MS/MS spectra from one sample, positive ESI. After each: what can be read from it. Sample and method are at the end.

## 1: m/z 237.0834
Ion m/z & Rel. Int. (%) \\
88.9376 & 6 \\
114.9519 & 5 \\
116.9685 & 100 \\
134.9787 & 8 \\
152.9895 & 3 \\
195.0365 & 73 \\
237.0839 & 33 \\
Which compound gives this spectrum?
Reads as calcium adduct ion (CaC8H21O3S+). Elutes at 695 s.

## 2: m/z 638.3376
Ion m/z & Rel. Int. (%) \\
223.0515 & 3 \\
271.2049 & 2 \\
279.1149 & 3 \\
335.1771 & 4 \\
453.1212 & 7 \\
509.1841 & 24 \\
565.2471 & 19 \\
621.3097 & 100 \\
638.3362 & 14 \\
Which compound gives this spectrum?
Tentative composition C33H54NO7P2+. Elutes at 305 s.
Chance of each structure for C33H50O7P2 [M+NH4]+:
  CC(C)(C)c1ccc(OP2OCC3(CO2)COP(=O)(Oc2ccc(C(C)(C)C)cc2C(C)(C)C)OC3)c(C(C)(C)C)c1 0.39
  not listed 0.61
Annotated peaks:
  453.1212 C21H27O7P2+
  509.1841 C25H35O7P2+
  565.2471 C29H43O7P2+ loss of C4H11N
  621.3097 C33H51O7P2+ loss of NH3
  638.3362 precursor

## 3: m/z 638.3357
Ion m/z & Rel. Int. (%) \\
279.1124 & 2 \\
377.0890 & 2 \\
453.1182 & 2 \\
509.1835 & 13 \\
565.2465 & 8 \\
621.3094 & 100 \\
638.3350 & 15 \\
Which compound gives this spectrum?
Tentative composition C33H54NO7P2+. Elutes at 282 s.
Chance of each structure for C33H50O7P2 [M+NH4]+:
  CC(C)(C)c1ccc(OP2OCC3(CO2)COP(=O)(Oc2ccc(C(C)(C)C)cc2C(C)(C)C)OC3)c(C(C)(C)C)c1 0.39
  not listed 0.61
Annotated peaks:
  509.1835 C25H35O7P2+
  565.2465 C29H43O7P2+ loss of C4H11N
  621.3094 C33H51O7P2+ loss of NH3
  638.3350 precursor

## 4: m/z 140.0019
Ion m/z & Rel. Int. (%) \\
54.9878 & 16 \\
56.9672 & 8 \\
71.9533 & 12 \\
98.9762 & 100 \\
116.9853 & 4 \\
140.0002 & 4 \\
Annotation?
Likely inorganic or metal-containing ion. Elutes at 1099 s.

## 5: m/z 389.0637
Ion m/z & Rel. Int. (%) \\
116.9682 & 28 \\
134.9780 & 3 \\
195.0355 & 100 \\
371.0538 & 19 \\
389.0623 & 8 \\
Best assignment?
Possibly a dimer of the ion at 195.0355. Losses from the precursor: H2O to 371.0538. Elutes at 668 s.

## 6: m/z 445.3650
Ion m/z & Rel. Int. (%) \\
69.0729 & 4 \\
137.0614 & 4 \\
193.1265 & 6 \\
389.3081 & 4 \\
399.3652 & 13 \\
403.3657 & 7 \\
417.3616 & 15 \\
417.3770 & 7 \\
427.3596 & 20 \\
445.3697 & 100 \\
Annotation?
Tentative composition C29H49O3+. A better scan would help confirm this. Elutes at 353 s.

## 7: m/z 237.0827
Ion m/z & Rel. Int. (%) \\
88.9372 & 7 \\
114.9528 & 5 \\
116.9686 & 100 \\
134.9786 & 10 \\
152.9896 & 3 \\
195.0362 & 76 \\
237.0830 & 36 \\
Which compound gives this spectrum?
Reads as calcium adduct ion (CaC8H21O3S+). Elutes at 667 s.

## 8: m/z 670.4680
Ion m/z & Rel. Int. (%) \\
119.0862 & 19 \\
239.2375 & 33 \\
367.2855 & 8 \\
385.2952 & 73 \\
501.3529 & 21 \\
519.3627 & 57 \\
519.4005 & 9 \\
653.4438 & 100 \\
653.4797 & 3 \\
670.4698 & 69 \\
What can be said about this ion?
Tentative composition C40H64NO7+. Elutes at 313 s.
Annotated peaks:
  119.0862 C9H11+
  239.2375 C16H31O+
  367.2855 C22H39O4+
  385.2952 C22H41O5+
  519.4005 C39H51+
  653.4438 C40H61O7+ loss of NH3
  670.4698 precursor

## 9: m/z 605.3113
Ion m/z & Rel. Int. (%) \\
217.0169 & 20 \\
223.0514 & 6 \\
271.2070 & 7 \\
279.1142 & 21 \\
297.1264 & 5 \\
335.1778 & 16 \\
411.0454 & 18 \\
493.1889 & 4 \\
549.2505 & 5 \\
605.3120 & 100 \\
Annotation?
[M+H]+ of C33H50O6P2; probably Bis (2,4-di-tert-butylphenyl) pentaerythritol diphosphite, CC(C)(C)c1ccc(OP2OCC3(CO2)COP(Oc2ccc(C(C)(C)C)cc2C(C)(C)C)OC3)c(C(C)(C)C)c1 or a near isomer. Likely class: Benzene and substituted derivatives. Elutes at 463 s.
Chance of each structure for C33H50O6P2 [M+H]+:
  Bis (2,4-di-tert-butylphenyl) pentaerythritol diphosphite, CC(C)(C)c1ccc(OP2OCC3(CO2)COP(Oc2ccc(C(C)(C)C)cc2C(C)(C)C)OC3)c(C(C)(C)C)c1 0.43
  CC(C)Cc1ccc(OP2OCC3(COP(Oc4ccc(C(C)(C)C)cc4CC(C)C)OC3)CO2)c(C(C)(C)C)c1 0.05
  CC(C)(C)c1cccc(C(C)(C)C)c1OP1OCC2(CO1)COP(Oc1c(C(C)(C)C)cccc1C(C)(C)C)OC2 0.05
  CC(C)Cc1ccc(OP2COC3(CO2)COP(Oc2ccc(C(C)(C)C)cc2CC(C)C)OC3)c(C(C)(C)C)c1 0.04
  not listed 0.43
Annotated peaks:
  217.0169 C8H11O3P2+
  223.0514 C11H12O3P+
  271.2070 C19H27O+
  279.1142 C15H20O3P+
  335.1778 C19H28O3P+
  493.1889 C25H35O6P2+
  549.2505 C29H43O6P2+ loss of C4H8
  605.3120 precursor

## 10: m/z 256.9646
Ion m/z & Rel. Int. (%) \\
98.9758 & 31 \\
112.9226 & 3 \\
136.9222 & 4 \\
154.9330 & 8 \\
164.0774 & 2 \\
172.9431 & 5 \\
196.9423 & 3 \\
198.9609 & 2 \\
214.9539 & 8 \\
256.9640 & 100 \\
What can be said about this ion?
Likely inorganic or metal-containing ion. Elutes at 1080 s.

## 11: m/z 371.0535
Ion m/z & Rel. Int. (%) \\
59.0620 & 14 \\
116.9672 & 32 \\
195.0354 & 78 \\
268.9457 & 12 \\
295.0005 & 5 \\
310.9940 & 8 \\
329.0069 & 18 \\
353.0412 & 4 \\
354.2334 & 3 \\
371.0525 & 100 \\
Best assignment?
Likely metal adduct ion. Elutes at 678 s.

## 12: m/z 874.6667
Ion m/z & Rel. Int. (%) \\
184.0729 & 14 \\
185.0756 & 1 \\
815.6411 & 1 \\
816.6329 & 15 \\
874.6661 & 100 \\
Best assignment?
Tentative composition C52H93NO7P+. A better scan would help confirm this. Elutes at 464 s.

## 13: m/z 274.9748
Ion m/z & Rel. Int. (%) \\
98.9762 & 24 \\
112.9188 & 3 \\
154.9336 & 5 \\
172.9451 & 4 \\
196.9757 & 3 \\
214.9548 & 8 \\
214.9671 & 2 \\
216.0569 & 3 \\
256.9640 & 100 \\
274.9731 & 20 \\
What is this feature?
Likely inorganic or metal-containing ion. Elutes at 1086 s.

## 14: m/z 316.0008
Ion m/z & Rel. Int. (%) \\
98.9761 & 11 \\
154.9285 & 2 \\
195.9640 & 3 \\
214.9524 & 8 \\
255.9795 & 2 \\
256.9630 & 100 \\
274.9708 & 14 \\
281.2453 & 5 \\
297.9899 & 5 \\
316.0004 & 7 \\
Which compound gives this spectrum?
Likely inorganic or metal-containing ion. Elutes at 1087 s.

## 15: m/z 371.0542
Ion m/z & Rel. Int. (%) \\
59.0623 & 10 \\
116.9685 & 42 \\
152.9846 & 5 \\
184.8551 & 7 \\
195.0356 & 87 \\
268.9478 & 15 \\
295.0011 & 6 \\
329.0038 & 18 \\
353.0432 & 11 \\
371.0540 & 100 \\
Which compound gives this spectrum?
Likely metal adduct ion. Elutes at 458 s.

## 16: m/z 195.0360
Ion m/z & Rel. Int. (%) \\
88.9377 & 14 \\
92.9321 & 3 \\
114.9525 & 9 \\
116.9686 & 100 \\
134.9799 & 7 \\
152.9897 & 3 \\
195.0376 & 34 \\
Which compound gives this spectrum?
Likely inorganic or metal-containing ion. Elutes at 682 s.

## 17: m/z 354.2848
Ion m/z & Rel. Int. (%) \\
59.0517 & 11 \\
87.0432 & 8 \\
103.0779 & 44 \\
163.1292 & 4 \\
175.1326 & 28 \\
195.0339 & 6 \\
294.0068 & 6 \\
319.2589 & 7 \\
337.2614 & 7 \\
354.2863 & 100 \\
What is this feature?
By mass alone: 87.0432 C4H7O2+. Elutes at 588 s.

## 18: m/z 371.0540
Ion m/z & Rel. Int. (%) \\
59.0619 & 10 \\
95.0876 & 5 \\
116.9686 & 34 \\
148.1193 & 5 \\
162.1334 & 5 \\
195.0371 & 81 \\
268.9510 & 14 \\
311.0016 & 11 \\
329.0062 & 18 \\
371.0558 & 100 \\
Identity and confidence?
Likely metal adduct ion. Elutes at 667 s.

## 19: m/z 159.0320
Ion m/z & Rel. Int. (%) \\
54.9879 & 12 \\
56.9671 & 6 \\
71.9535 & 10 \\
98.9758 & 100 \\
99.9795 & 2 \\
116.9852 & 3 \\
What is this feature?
Likely inorganic or metal-containing ion. Elutes at 1086 s.

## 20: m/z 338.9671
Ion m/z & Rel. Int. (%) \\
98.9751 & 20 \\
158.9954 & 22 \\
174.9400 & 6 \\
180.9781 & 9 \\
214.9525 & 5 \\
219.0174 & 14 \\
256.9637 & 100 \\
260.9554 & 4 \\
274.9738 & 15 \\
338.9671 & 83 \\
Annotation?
Likely inorganic or metal-containing ion. Elutes at 1090 s.

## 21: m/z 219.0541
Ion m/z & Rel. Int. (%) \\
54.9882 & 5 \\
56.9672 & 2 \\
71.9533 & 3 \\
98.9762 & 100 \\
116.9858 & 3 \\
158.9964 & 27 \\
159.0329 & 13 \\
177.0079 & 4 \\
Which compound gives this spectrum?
Likely metal adduct ion. Elutes at 1094 s.

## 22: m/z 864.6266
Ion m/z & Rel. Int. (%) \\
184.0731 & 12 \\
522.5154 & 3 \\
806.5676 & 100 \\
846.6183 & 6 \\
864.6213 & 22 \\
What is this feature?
A weak lead: Hex2Cer 34:1;O2, C46H87NO13, [M+H]+. What was isolated is the M+2 isotope of that ion. Elutes at 356 s.

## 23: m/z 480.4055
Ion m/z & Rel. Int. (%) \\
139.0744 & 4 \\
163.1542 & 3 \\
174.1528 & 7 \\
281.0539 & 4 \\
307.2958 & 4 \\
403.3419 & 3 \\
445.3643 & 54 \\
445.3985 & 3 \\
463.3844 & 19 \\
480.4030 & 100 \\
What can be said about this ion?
Tentative composition C29H54NO4+. A better scan would help confirm this. Elutes at 311 s.

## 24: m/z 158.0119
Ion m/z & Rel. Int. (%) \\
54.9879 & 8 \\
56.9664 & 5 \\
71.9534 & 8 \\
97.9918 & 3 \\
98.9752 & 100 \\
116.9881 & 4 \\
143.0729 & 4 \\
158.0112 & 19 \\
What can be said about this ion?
Likely inorganic or metal-containing ion. Elutes at 677 s.

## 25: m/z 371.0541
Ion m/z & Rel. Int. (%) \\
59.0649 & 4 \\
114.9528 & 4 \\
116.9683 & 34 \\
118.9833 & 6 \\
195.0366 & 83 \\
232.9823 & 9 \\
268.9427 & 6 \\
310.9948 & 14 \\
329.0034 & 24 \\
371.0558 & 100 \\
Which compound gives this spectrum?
Likely metal adduct ion. Elutes at 434 s.

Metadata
Source: Homo sapiens
Study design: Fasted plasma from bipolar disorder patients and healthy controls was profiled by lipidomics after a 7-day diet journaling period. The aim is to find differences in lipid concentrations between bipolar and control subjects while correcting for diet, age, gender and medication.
Sample: material: fasted plasma; clinical group: bipolar disorder (type I); method: positive mode QTOF
Study: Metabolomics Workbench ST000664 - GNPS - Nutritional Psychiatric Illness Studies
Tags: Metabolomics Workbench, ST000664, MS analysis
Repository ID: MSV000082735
